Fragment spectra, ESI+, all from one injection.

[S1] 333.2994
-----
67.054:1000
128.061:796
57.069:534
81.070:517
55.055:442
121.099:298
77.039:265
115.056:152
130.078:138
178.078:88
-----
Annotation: Tentative composition C19H41O4+. tR 346 s.
Structure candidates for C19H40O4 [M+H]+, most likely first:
  4-(triethoxymethyl)dodecan-2-ol, CCCCCCCCC(CC(C)O)C(OCC)(OCC)OCC, p=14%
  2,2-bis(hydroxymethyl)heptadecane-1,3-diol, CCCCCCCCCCCCCCC(O)C(CO)(CO)CO, p=3%
  not listed, p=83%
Fragment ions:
  81.070 C6H9+
  77.039 C6H5+
  67.054 C5H7+
  57.069 C4H9+
  55.055 C4H7+

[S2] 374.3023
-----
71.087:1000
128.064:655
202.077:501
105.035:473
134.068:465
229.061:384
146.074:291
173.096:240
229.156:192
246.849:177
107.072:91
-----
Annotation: Composition C22H41NNaO2+; not identified further. This ion alone may not settle the call. tR 349 s.

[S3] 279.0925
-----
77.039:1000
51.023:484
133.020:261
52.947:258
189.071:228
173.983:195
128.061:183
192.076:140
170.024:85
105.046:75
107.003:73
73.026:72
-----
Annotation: Composition C18H16OP+; not identified further. A better scan would help confirm this. tR 349 s.

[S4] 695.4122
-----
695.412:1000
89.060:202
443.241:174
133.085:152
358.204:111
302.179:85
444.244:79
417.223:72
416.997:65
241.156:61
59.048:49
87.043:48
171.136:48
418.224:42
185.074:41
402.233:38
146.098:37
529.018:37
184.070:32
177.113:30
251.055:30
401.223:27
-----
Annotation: Tentative composition C39H60NaO9+. A better scan would help confirm this. tR 347 s.
Fragment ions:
  695.412 C39H60NaO9+ precursor
  443.241 C26H35O6+
  417.223 C22H34NaO6+
  251.055 C12H11O6+
  241.156 C15H22NaO+
  87.043 C4H7O2+
  59.048 C3H7O+

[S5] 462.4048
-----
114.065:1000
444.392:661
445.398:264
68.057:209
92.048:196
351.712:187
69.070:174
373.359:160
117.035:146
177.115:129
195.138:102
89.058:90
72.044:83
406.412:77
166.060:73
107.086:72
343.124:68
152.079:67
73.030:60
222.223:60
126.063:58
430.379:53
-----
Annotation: Tentative composition C28H52N3O2+. tR 348 s.
Fragment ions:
  444.392 C28H50N3O+
  430.379 C27H48N3O+
  406.412 C26H52N3+
  166.060 C7H8N3O2+
  114.065 C4H8N3O+
  107.086 C8H11+
  92.048 C6H6N+
  72.044 C3H6NO+
  69.070 C5H9+

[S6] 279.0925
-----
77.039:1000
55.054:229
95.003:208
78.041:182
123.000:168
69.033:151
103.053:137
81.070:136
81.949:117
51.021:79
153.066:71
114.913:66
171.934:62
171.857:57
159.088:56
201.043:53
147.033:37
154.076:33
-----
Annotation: Tentative composition C18H16OP+. tR 346 s.

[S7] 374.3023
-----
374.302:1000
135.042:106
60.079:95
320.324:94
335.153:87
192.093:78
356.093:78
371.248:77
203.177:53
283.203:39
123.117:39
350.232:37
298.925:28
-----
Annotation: Tentative composition C22H41NNaO2+. This ion alone may not settle the call. tR 349 s.

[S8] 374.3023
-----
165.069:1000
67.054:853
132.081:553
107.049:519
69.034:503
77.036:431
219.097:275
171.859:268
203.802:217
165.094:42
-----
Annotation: Tentative composition C22H41NNaO2+. This ion alone may not settle the call. tR 345 s.
Fragment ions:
  132.081 C9H10N+
  107.049 C7H7O+
  69.034 C4H5O+
  67.054 C5H7+

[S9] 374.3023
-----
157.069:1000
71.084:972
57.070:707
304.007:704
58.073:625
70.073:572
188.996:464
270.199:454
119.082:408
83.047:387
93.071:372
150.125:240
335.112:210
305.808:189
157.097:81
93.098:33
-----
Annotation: Composition C22H41NNaO2+; not identified further. This ion alone may not settle the call. Much of the strong signal is not assigned to this ion. tR 346 s.

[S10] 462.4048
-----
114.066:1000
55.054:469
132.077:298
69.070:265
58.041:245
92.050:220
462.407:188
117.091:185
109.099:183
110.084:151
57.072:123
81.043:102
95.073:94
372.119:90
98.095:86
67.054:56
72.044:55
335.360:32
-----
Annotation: Tentative formulas, best first: C28H52N3O2+ (69% of fragment height). The first would be C28H51N3O2 as [M+H]+. If C28H52N3O2+: main product ions: 117.091 C6H13O2+, 114.066 C4H8N3O+, 98.095 C6H12N+, 92.050 C6H6N+, 72.044 C3H6NO+, 69.070 C5H9+, 67.054 C5H7+, 55.054 C4H7+. tR 349 s.

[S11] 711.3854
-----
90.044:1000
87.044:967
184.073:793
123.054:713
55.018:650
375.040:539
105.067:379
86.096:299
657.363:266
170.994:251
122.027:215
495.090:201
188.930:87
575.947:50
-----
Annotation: Low-mass fragments fit 87.044 C4H7O2+, 86.096 C5H12N+, 55.018 C3H3O+. tR 347 s.

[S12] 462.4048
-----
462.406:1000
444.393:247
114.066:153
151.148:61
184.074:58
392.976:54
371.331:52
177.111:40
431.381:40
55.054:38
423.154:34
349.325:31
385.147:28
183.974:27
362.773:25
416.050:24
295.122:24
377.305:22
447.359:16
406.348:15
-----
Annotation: Tentative composition C28H52N3O2+. tR 349 s.
Fragment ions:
  462.406 C28H52N3O2+ precursor
  444.393 C28H50N3O+
  371.331 C26H43O+
  151.148 C11H19+
  114.066 C4H8N3O+
  55.054 C4H7+

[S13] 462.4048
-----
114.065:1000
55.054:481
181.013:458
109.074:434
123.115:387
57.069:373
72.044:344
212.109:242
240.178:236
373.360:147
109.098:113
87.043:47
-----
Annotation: Low-mass fragments fit 114.065 C4H8N3O+, 72.044 C3H6NO+, 55.054 C4H7+. tR 348 s.

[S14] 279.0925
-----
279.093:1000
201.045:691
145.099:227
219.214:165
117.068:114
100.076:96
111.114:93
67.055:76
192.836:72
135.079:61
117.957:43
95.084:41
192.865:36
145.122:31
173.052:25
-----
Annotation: [M+H]+ of C18H15OP; best candidate, uncertain: Triphenylphosphine oxide, O=P(c1ccccc1)(c1ccccc1)c1ccccc1. tR 346 s.

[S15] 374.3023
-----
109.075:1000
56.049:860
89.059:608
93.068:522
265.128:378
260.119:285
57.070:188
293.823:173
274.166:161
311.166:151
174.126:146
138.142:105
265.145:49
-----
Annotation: Tentative composition C22H41NNaO2+. This ion alone may not settle the call. tR 347 s.
Fragment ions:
  174.126 C12H16N+
  57.070 C4H9+
  56.049 C3H6N+

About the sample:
Species: Tunicata
MS platform: 6545 Q-TOF LC/MS
Preparation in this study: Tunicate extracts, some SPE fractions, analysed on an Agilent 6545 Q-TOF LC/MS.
Method: Agilent 6545 Q-TOF LC/MS
Material: tunicate
Project: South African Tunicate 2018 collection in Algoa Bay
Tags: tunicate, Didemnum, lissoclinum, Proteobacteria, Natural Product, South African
